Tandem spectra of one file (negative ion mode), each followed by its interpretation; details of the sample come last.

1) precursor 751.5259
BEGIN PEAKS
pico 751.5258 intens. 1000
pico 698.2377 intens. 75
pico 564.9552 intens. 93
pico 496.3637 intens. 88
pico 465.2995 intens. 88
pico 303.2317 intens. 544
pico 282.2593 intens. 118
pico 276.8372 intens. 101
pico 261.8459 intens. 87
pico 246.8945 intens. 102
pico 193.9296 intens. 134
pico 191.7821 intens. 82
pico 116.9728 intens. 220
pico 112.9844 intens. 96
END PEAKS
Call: Best ion formula, uncertain: C43H76O8P-. Class: Glycerophospholipids. Observed at 517 s. Energy setting: 20.
Chance of each structure for C43H77O8P [M-H]-: CCCCCC=CCC=CCC=CCC=CCCCC(=O)OC(COC(=O)CCCCCCCCCCCCCCCCC)COP(=O)(O)OCC 18%; CCC=CCC=CCC=CCC=CCCCCCCC(=O)OC(COC(=O)CCCCCCCCCCCCCCCCCC)COP(=O)(O)OC 6%; something else 76%
Peak formulas, by exact mass: 116.9728: C3H2O3P-; 303.2317: C20H31O2-; 465.2995: C23H46O7P-; 751.5258: C43H76O8P- precursor

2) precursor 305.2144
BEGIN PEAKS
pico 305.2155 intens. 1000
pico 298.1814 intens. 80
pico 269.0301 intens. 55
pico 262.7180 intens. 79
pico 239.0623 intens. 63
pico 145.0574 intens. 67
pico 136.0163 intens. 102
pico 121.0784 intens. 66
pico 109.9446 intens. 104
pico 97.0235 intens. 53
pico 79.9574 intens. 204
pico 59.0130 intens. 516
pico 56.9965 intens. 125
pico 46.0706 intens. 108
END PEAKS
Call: Candidate ion formulas, none certain: C16H33O3S-, score 0.20. Observed at 581 s. Energy setting: 20.

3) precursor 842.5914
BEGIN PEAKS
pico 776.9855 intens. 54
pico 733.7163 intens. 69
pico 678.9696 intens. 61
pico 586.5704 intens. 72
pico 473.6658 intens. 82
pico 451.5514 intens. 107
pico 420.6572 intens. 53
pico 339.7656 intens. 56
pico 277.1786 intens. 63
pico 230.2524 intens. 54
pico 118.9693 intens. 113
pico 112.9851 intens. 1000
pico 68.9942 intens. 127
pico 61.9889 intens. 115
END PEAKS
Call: Best ion formula, uncertain: C46H85NO10P-. Some main peaks are unassigned, so the spectrum may be mixed. Observed at 616 s. Energy setting: 20.

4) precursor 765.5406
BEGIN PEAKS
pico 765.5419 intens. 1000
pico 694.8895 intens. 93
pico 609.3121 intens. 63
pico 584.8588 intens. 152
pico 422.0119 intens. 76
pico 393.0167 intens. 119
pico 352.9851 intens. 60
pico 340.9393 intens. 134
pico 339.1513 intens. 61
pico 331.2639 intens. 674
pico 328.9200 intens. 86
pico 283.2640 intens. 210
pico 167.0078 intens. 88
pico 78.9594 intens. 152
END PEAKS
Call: Ion C44H78O8P-, likely [M-H]- of C44H79O8P; structure open. Class: Glycerophospholipids. Observed at 585 s. Energy setting: 20.
Chance of each structure for C44H79O8P [M-H]-: CCC=CCC=CCC=CCC=CCCCCCCCCC(=O)OC(COC(=O)CCCCCCCCCCCCCCCC)COP(=O)(O)OCC 29%; CCC=CCC=CCC=CCC=CCCCCCCCCC(=O)OC(COC(=O)CCCCCCCCCCCCCCCCC)COP(=O)(O)OC 14%; something else 57%
Peak formulas, by exact mass: 78.9594: O3P-; 283.2640: C18H35O2-; 331.2639: C22H35O2-; 765.5419: C44H78O8P- precursor

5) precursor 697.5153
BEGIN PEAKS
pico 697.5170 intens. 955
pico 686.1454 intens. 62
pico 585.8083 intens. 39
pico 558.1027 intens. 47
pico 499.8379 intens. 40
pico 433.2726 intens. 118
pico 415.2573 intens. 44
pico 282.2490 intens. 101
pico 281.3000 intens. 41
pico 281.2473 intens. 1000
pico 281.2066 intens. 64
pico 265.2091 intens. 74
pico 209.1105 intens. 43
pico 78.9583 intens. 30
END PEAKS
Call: Candidate ion formulas, none certain: C40H74O7P-, score 0.54. If right, neutral C40H75O7P, [M-H]-. If C40H74O7P-: fragment formulas: 433.2726 C22H42O6P-, 415.2573 C22H40O5P-, 281.2473 C18H33O2-. Observed at 553 s. Energy setting: 20.

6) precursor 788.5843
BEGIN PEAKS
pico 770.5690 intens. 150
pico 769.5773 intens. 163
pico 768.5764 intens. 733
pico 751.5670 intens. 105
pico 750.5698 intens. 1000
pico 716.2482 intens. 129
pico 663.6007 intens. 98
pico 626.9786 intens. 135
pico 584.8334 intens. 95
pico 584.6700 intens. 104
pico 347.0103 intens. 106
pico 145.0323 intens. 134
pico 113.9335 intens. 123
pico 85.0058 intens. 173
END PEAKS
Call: Neutral losses: H2O to 770.5690, HF to 768.5764. Observed at 524 s. Energy setting: 20.

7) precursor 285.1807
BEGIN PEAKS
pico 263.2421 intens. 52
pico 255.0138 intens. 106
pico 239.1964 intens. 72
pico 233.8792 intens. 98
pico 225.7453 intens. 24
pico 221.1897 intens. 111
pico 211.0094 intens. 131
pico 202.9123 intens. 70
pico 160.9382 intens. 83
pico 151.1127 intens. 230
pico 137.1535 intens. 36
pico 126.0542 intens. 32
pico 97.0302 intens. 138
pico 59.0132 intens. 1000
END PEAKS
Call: Candidate ion formulas, none certain: C14H25N2O4-, score 0.17. The spectrum may be mixed. Observed at 521 s. Energy setting: 20.

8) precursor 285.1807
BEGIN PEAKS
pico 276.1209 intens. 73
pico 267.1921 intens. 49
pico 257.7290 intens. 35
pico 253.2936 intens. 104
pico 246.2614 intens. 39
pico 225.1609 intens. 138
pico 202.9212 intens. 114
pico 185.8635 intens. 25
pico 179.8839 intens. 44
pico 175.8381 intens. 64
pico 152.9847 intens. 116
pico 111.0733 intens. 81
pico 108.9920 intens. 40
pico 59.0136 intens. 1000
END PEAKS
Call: Unassigned. The spectrum may be mixed. Observed at 602 s. Energy setting: 20.

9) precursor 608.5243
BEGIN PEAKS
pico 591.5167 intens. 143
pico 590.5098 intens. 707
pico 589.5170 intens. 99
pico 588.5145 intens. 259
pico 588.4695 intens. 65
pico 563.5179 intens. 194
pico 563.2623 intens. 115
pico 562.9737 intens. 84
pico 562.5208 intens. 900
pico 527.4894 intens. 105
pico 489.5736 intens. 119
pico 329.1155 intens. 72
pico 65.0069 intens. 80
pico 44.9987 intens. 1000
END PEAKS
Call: Best ion formula, uncertain: C37H70NO5-. Observed at 563 s. Energy setting: 20.
Peak formulas, by exact mass: 44.9987: CHO2-; 562.5208: C36H68NO3-; 590.5098: C37H68NO4-

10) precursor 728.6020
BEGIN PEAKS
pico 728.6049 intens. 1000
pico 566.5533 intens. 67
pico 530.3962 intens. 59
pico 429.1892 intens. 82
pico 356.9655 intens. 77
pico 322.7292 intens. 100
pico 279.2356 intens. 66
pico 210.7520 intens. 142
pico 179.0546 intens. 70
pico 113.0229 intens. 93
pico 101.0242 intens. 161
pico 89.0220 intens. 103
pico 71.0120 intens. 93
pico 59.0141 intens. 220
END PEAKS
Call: Best ion formula, uncertain: C42H82NO8-. Observed at 612 s. Energy setting: 20.
Peak formulas, by exact mass: 59.0141: C2H3O2-; 71.0120: C3H3O2-; 101.0242: C4H5O3-; 113.0229: C5H5O3-; 179.0546: C6H11O6-; 279.2356: C18H31O2-; 566.5533: C36H72NO3-; 728.6049: C42H82NO8- precursor

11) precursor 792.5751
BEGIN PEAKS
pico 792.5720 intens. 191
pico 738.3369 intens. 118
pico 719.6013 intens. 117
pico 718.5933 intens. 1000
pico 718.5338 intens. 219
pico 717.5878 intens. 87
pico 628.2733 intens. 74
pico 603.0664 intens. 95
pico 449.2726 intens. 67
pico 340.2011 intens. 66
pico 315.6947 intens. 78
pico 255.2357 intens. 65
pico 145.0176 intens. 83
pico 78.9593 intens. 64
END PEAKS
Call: Best ion formula, uncertain: C42H83NO10P-. The spectrum may be mixed. Observed at 596 s. Energy setting: 20.

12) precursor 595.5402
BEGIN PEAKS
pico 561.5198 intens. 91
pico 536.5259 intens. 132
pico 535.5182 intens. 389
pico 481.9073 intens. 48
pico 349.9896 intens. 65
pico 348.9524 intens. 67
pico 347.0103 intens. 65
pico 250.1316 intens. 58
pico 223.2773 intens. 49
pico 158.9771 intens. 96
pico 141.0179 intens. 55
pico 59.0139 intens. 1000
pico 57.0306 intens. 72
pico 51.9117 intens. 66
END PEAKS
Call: Neutral losses: C2H4O2 to 535.5182. Candidate ion formulas, none certain: C36H71N2O4-, score 0.29. Observed at 594 s. Energy setting: 20.

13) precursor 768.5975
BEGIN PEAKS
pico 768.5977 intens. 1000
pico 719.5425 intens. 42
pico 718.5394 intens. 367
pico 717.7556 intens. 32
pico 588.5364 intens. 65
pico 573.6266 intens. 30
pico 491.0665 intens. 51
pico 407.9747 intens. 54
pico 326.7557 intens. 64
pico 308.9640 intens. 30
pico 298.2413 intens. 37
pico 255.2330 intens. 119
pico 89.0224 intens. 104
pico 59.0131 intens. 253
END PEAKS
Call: Neutral losses: C6H12O6 to 588.5364. Observed at 552 s. Energy setting: 20.

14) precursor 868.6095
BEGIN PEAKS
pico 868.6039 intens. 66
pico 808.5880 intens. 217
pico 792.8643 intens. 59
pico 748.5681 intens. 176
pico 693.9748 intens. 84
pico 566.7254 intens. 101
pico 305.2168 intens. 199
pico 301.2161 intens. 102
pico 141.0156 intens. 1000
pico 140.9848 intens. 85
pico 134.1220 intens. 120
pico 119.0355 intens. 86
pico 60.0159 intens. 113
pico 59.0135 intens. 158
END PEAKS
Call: Neutral losses: C2H4O2 to 808.5880. Observed at 557 s. Energy setting: 20.

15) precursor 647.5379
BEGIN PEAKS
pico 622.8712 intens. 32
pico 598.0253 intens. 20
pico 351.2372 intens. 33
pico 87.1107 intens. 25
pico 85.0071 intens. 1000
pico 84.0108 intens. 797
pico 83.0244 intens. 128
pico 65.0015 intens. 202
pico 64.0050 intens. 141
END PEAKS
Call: Not annotated. Observed at 564 s. Energy setting: 20.

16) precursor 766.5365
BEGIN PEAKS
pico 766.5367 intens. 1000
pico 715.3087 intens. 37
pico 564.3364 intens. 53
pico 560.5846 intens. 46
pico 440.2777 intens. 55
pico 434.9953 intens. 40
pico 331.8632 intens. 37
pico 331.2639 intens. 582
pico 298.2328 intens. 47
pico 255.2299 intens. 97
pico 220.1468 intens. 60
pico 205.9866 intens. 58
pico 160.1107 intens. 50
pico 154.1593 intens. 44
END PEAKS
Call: Best ion formula, uncertain: C43H77NO8P-. Observed at 567 s. Energy setting: 20.
Peak formulas, by exact mass: 154.1593: C10H20N-; 205.9866: C5H5NO6P-; 255.2299: C16H31O2-; 331.2639: C22H35O2-; 440.2777: C20H43NO7P-; 766.5367: C43H77NO8P- precursor

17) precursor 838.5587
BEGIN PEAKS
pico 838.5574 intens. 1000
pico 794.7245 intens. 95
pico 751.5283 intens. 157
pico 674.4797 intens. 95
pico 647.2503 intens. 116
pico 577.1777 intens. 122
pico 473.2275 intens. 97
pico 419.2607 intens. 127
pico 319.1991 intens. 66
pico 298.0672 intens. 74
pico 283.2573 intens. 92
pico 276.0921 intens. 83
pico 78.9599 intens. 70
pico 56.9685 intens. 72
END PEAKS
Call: Best ion formula, uncertain: C46H81NO10P-. Observed at 549 s. Energy setting: 20.

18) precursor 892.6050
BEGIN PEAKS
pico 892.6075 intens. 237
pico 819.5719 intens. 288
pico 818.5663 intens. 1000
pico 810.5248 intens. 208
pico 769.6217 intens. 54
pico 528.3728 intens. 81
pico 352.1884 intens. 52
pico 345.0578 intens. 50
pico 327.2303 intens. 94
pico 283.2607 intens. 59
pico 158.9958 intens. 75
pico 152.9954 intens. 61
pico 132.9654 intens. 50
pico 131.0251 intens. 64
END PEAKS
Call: Best ion formula, uncertain: C50H87NO10P-. Class: Glycerophospholipids. Observed at 557 s. Energy setting: 20.
Peak formulas, by exact mass: 152.9954: C3H6O5P-; 283.2607: C18H35O2-; 810.5248: C44H77NO10P-; 818.5663: C47H81NO8P-; 892.6075: C50H87NO10P- precursor

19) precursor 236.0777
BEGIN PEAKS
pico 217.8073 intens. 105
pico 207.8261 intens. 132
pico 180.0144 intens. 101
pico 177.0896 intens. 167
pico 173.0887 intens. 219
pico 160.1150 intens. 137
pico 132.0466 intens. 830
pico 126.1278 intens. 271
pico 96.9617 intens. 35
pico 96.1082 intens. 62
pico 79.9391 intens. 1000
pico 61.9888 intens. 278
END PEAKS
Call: Neutral losses: C4H8 to 180.0144. Observed at 569 s. Energy setting: 20.

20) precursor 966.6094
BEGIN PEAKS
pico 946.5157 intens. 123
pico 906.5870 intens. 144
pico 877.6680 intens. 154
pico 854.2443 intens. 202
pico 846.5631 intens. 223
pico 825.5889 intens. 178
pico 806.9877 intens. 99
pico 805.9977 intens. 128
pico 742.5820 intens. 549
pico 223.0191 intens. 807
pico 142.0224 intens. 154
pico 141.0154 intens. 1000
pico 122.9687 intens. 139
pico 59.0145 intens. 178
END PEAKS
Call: Neutral losses: C2H4O2 to 906.5870, C2H8NO4P to 825.5889. Observed at 523 s. Energy setting: 20.

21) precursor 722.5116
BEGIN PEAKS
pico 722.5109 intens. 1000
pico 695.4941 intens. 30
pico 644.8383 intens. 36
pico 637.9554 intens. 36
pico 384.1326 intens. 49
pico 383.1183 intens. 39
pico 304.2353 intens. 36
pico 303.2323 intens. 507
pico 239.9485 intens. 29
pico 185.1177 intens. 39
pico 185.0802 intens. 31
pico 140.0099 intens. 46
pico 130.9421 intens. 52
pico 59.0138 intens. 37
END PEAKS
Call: Ion C41H73NO7P-, likely [M-H]- of C41H74NO7P; structure open. Class: Glycerophospholipids. Observed at 536 s. Energy setting: 20.
Peak formulas, by exact mass: 59.0138: C2H3O2-; 140.0099: C2H7NO4P-; 185.0802: C9H13O4-; 185.1177: C10H17O3-; 303.2323: C20H31O2-; 695.4941: C40H72O7P-; 722.5109: C41H73NO7P- precursor

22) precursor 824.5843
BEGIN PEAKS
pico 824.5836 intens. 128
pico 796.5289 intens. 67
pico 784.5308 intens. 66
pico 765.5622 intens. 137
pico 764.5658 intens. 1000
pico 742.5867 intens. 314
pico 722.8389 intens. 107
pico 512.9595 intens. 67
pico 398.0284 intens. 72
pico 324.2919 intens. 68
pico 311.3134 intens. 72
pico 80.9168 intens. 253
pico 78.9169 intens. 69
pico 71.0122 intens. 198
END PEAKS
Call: Neutral losses: C2H4O2 to 764.5658. Observed at 525 s. Energy setting: 20.

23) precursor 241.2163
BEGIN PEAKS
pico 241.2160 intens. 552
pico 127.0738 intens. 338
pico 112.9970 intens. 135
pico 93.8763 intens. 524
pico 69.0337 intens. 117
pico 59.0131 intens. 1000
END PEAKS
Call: Best ion formula, uncertain: C15H29O2-. Observed at 551 s. Energy setting: 20.
Peak formulas, by exact mass: 59.0131: C2H3O2-; 69.0337: C4H5O-; 241.2160: C15H29O2- precursor

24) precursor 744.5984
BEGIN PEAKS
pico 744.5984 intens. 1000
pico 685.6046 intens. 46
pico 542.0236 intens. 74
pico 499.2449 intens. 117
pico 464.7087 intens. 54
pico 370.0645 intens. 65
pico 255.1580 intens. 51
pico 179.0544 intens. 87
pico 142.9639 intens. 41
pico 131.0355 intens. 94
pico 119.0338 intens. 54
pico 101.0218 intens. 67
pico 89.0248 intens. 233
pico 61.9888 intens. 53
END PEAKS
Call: Best ion formula, uncertain: C42H82NO9-. Observed at 580 s. Energy setting: 20.

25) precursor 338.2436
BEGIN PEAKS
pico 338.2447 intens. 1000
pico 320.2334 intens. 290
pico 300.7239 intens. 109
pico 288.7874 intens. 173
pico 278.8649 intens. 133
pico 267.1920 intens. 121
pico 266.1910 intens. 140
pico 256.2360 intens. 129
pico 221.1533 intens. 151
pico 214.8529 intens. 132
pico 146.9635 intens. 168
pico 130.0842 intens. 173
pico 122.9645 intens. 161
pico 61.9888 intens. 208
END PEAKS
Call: Neutral losses: H2O to 320.2334. Observed at 504 s. Energy setting: 20.

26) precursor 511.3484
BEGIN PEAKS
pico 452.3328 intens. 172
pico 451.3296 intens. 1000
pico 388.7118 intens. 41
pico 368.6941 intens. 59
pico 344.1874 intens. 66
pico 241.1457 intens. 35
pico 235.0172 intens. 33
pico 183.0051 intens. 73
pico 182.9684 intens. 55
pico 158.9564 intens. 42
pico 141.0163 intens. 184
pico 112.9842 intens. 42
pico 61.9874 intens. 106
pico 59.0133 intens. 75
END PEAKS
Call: Neutral losses: C2H4O2 to 451.3296. Observed at 584 s. Energy setting: 20.

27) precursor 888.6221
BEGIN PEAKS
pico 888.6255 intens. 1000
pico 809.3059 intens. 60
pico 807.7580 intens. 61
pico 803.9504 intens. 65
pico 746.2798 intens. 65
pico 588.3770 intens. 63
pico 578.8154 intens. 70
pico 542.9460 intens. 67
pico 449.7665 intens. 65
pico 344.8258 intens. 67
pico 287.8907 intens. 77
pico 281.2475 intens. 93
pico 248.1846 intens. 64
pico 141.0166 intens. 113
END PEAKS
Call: Not annotated. Observed at 554 s. Energy setting: 20.

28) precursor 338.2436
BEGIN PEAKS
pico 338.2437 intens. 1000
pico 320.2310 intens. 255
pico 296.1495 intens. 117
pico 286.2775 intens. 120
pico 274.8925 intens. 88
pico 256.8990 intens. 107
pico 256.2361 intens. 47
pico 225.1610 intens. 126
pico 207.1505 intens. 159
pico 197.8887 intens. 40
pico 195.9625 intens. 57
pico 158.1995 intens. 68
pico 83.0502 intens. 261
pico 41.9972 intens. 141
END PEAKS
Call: Neutral losses: H2O to 320.2310. Candidate ion formulas, none certain: C18H32N3O3-, score 0.87. If right, neutral C18H33N3O3, [M-H]-. If C18H32N3O3-: assigned ions: 320.2310 C18H30N3O2-, 256.2361 C14H30N3O-, 225.1610 C12H21N2O2-, 207.1505 C12H19N2O-, 83.0502 C5H7O-, 41.9972 CNO-. Observed at 582 s. Energy setting: 20.

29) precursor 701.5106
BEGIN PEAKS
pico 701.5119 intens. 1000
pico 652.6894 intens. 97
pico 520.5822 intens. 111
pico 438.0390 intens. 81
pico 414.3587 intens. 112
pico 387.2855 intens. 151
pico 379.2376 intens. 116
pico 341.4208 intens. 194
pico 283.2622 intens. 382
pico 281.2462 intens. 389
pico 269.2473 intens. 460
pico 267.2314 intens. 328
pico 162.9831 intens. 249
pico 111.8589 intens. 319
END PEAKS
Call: [M-H]- of C39H75O8P; a weak lead is 1-palmitoyl-2-oleoyl-glycero-3-phosphoethanol, CCCCCCCCC=CCCCCCCCC(=O)OC(COC(=O)CCCCCCCCCCCCCCC)COP(=O)(O)OCC or something close to it. Observed at 541 s. Energy setting: 20.
Peak formulas, by exact mass: 267.2314: C17H31O2-; 269.2473: C17H33O2-; 281.2462: C18H33O2-; 283.2622: C18H35O2-; 701.5119: C39H74O8P- precursor

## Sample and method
Species named by the depositors: Mesocricetus auratus
Mass spectrometer: Agilent 6545 QTOF
Study design: Untargeted lipidomics of Syrian hamster brain across hibernation stages: torpor, arousal and euthermic control. The study uses iterative MS/MS to annotate brain lipids and re-identify a methylated lysophosphatidic acid that increases in torpor.
Preparation in this study: Right brain hemisphere snap-frozen, lipids extracted at CEMBIO; reversed-phase UHPLC (Poroshell 120 EC-C18) with Agilent 6545 QTOF-MS, positive and negative ESI, iterative MS/MS.
Sample metadata: chromatography: Reversed phase; Agilent InfinityLab Poroshell 120 EC-C18 (100 x 3mm,2.7um); material: Brain
Title: Advanced Lipidomics Using UHPLC-ESI-QTOF-MS/MS Reveals Novel Lipids in Hibernating Syrian Hamsters
